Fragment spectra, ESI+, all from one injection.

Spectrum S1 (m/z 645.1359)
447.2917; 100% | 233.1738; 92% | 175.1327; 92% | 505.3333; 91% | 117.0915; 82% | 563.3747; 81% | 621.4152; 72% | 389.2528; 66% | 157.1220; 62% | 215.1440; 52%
Low-mass fragments fit 157.1220 C9H17O2+, 117.0915 C6H13O2+. No confident formula. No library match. RT = 698 s

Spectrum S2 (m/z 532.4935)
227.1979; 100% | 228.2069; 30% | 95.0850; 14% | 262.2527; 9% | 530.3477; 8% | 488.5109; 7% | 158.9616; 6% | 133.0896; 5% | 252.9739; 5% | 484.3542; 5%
Composition C31H66NO5+; not identified further. This scan alone may not settle the call. Much of the strong signal is not assigned to this ion. RT = 699 s

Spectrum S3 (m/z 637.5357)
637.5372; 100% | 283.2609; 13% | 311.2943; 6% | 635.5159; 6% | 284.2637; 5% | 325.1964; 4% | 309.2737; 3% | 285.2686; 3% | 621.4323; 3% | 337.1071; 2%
Composition C37H74NaO6+; not identified further. This ion alone may not settle the call. RT = 700 s

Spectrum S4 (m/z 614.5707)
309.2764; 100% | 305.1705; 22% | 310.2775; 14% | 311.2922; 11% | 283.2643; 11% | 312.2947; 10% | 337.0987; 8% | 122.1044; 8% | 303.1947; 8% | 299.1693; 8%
Best ion formula, uncertain: C37H76NO5+. (p = 0.58). RT = 700 s.
Peak formulas, by exact mass: 309.2764 = C20H37O2+; 311.2922 = C20H39O2+

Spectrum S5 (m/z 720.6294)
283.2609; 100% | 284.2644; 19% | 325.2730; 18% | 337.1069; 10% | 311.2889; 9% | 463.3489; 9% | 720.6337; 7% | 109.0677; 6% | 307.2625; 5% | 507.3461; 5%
Best ion formula, uncertain: C41H86NO8+. This scan alone may not settle the call. (p = 0.54). RT = 700 s.
Peak formulas, by exact mass: 283.2609 = C18H35O2+; 307.2625 = C20H35O2+; 325.2730 = C20H37O3+; 720.6337 = C41H86NO8+ precursor
Structure candidates for C41H82O8 [M+NH4]+, most likely first: CCCCCCCCCCCCCCCC(=O)OCCOCCOCCOCCOCCOCCOCCCCCCCCCCCCC (0.28); other (0.72)

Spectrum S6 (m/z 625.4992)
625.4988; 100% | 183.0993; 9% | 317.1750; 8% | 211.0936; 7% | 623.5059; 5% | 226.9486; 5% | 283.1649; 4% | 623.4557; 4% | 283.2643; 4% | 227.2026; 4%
Best ion formula, uncertain: C35H70NaO7+. This ion alone may not settle the call. RT = 702 s

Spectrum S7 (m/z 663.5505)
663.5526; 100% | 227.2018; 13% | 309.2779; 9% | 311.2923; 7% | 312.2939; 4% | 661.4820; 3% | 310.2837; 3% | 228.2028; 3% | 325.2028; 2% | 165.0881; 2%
Best ion formula, uncertain: C41H75O6+. This scan alone may not settle the call. RT = 703 s

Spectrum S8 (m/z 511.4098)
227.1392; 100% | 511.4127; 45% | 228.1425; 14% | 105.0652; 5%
Tentative formulas, best first: C29H55N2O5+ (score 0.25, explains 51%). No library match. RT = 704 s

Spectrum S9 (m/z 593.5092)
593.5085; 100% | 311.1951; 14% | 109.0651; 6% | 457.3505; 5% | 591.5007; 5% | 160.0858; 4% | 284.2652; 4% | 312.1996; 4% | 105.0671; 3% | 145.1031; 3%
Best ion formula, uncertain: C35H70NaO5+. This ion alone may not settle the call. RT = 704 s

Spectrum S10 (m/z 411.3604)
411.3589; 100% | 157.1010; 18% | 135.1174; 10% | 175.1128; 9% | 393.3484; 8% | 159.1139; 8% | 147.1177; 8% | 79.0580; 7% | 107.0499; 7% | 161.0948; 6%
Best ion formula, uncertain: C29H47O+. RT = 705 s

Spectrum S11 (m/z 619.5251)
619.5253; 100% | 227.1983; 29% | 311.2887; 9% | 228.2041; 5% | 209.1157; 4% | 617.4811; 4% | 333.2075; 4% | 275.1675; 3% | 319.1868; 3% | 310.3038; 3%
Best ion formula, uncertain: C39H71O5+. This scan alone may not settle the call. RT = 706 s

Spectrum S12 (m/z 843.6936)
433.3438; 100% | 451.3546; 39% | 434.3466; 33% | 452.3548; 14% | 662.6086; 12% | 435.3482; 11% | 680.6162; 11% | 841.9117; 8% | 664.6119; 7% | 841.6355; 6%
Best ion formula, uncertain: C58H92NaO2+. (p = 0.85). RT = 706 s

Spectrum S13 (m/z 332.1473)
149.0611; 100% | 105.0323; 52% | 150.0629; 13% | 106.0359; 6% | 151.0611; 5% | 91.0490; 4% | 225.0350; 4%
Best ion formula, uncertain: C18H22NO5+. This scan alone may not settle the call. RT = 707 s

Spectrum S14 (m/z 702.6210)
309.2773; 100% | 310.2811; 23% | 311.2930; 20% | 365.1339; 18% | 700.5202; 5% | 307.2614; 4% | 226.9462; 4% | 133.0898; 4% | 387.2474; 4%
Best ion formula, uncertain: C41H84NO7+. (p = 0.55). RT = 709 s.
Peak formulas, by exact mass: 307.2614 = C20H35O2+; 309.2773 = C20H37O2+; 311.2930 = C20H39O2+

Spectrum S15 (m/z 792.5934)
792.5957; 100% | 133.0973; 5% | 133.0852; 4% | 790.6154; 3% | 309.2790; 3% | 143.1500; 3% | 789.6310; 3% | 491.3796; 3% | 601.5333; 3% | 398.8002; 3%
Composition C44H83NNaO9+; not identified further. This ion alone may not settle the call. RT = 711 s

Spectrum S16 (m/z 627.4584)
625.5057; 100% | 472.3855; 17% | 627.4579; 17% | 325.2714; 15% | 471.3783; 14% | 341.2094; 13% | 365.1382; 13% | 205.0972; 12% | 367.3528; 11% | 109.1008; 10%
Low-mass fragments fit 109.1008 C8H13+. No confident formula. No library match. RT = 712 s

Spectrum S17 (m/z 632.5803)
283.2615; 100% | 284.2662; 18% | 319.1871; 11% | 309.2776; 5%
[M+NH4]+ of C37H74O6; a weak lead is CCCCCCCCCCCCCCCC(=O)OCCOCCOCCOCCOCCCCCCCCCCCCC or something close to it. (p = 0.51). RT = 712 s.
Peak formulas, by exact mass: 283.2615 = C18H35O2+; 309.2776 = C20H37O2+
Structure candidates for C37H74O6 [M+NH4]+, most likely first: CCCCCCCCCCCCCCCC(=O)OCCOCCOCCOCCOCCCCCCCCCCCCC (0.39); other (0.61)

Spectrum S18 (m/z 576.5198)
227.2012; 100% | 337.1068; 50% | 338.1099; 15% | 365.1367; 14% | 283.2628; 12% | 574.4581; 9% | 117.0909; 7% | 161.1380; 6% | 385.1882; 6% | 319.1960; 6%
Best ion formula, uncertain: C33H70NO6+. This scan alone may not settle the call. RT = 716 s

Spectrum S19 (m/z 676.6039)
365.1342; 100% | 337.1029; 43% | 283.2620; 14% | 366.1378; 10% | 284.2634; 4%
Best ion formula, uncertain: C39H82NO7+. RT = 720 s

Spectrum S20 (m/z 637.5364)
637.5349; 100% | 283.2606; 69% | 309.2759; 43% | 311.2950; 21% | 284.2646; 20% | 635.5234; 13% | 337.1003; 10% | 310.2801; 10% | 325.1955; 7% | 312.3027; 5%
Best ion formula, uncertain: C39H73O6+. This scan alone may not settle the call. RT = 729 s

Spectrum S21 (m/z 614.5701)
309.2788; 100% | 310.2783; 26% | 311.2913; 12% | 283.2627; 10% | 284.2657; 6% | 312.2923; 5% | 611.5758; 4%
Likely formula C37H72O5 ([M+NH4]+, ion C37H76NO5+). (p = 0.79). RT = 731 s.
Peak formulas, by exact mass: 283.2627 = C18H35O2+; 309.2788 = C20H37O2+

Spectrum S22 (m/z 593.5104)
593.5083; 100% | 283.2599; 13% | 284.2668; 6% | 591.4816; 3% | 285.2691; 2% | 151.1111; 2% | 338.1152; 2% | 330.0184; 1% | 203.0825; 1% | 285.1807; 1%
Best ion formula, uncertain: C35H70NaO5+. This ion alone may not settle the call. RT = 734 s

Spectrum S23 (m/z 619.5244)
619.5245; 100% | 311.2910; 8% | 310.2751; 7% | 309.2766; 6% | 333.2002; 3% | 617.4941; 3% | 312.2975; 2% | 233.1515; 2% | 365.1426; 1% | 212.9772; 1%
Best ion formula, uncertain: C39H71O5+. This scan alone may not settle the call. RT = 737 s

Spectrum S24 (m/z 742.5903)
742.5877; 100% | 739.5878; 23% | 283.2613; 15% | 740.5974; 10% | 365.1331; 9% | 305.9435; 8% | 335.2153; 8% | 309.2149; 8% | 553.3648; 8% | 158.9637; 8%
No confident formula. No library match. RT = 739 s

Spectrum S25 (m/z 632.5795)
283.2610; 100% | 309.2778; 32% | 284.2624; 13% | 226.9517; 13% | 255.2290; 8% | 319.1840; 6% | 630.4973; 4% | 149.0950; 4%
[M+NH4]+ of C37H74O6; a weak lead is CCCCCCCCCCCCCCCC(=O)OCCOCCOCCOCCOCCCCCCCCCCCCC or something close to it. This scan alone may not settle the call. (p = 0.51). RT = 745 s.
Peak formulas, by exact mass: 149.0950 = C10H13O+; 283.2610 = C18H35O2+; 309.2778 = C20H37O2+
Structure candidates for C37H74O6 [M+NH4]+, most likely first: CCCCCCCCCCCCCCCC(=O)OCCOCCOCCOCCOCCCCCCCCCCCCC (0.36); other (0.64)

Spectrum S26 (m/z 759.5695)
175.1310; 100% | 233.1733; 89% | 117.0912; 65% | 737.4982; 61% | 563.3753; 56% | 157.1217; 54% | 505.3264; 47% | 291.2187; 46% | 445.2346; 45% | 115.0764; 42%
Best ion formula, uncertain: C44H80NaO8+. This ion alone may not settle the call. Much of the strong signal is not assigned to this ion. RT = 745 s

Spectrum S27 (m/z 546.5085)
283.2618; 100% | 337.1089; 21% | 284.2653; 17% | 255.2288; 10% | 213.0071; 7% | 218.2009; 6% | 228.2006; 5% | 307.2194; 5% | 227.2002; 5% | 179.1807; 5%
Tentative formulas, best first: C32H68NO5+ (score 0.10, explains 27%). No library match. RT = 746 s

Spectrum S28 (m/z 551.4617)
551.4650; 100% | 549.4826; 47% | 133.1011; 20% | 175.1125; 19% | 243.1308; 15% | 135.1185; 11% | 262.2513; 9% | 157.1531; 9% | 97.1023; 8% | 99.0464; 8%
Best ion formula, uncertain: C32H64NaO5+. This ion alone may not settle the call. RT = 748 s

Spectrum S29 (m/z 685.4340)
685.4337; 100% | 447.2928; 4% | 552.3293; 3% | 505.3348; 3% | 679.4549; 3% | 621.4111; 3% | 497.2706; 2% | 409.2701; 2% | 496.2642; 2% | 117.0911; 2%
Composition C42H63NaO4P+; not identified further. This ion alone may not settle the call. RT = 756 s

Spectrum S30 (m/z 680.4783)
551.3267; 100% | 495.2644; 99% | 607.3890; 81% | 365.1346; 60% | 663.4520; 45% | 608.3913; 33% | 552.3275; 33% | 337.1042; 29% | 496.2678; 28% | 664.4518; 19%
Likely Tris(2,4-di-tert-butylphenyl)phosphate, CC(C)(C)c1ccc(OP(=O)(Oc2ccc(C(C)(C)C)cc2C(C)(C)C)Oc2ccc(C(C)(C)C)cc2C(C)(C)C)c(C(C)(C)C)c1 (C42H63O4P, [M+NH4]+). (p = 0.78). RT = 757 s.
Peak formulas, by exact mass: 495.2644 = C30H40O4P+; 551.3267 = C34H48O4P+; 607.3890 = C38H56O4P+ (loss of C4H11N); 663.4520 = C42H64O4P+ (loss of NH3)
Structure candidates for C42H63O4P [M+NH4]+, most likely first: Tris(2,4-di-tert-butylphenyl)phosphate, CC(C)(C)c1ccc(OP(=O)(Oc2ccc(C(C)(C)C)cc2C(C)(C)C)Oc2ccc(C(C)(C)C)cc2C(C)(C)C)c(C(C)(C)C)c1 (0.78); other (0.22)

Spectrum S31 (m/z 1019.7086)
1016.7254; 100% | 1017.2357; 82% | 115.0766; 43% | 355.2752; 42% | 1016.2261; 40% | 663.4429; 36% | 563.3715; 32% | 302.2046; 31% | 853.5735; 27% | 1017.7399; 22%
No confident formula. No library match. RT = 759 s

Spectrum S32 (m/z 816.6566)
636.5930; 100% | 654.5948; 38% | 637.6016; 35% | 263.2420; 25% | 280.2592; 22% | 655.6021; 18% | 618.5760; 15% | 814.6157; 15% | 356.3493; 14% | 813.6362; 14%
Likely formula C46H89NO10 ([M+H]+, ion C46H90NO10+). This scan alone may not settle the call. (p = 0.74). RT = 761 s.
Peak formulas, by exact mass: 636.5930 = C40H78NO4+; 654.5948 = C44H78O3+•; 655.6021 = C44H79O3+

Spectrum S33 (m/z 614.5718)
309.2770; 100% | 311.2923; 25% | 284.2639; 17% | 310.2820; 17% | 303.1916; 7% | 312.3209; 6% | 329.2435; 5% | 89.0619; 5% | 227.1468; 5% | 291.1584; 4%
Likely formula C37H72O5 ([M+NH4]+, ion C37H76NO5+). (p = 0.78). RT = 763 s.
Peak formulas, by exact mass: 309.2770 = C20H37O2+; 311.2923 = C20H39O2+

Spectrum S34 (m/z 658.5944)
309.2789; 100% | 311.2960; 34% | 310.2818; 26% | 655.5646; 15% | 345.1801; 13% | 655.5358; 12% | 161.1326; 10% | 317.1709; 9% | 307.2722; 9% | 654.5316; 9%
Low-mass fragments fit 161.1326 C12H17+. No confident formula. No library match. RT = 764 s

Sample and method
Sample origin: Homo sapiens
MS platform: maXis
Study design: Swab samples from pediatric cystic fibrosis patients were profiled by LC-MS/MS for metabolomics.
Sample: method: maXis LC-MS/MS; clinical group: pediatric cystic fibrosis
Data set: Pediatric CF samples
